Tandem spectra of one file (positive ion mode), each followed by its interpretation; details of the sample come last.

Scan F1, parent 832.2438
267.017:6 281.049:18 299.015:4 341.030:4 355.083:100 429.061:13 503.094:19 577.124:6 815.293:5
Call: Likely siloxane background ion. This scan alone may not settle the call. Retention time: 23.4 min.

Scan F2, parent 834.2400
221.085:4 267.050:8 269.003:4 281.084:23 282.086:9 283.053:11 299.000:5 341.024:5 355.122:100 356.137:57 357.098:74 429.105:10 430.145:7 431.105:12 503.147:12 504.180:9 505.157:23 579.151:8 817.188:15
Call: Likely siloxane background ion. This scan alone may not settle the call. Retention time: 23.4 min.

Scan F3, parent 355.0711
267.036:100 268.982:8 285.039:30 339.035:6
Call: Likely siloxane background ion. This scan alone may not settle the call. Retention time: 23.4 min.

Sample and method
Mass spectrometer: LTQ Velos ETD
Run type: blank
Method: LC-MS/MS lipidomics, positive mode
Title: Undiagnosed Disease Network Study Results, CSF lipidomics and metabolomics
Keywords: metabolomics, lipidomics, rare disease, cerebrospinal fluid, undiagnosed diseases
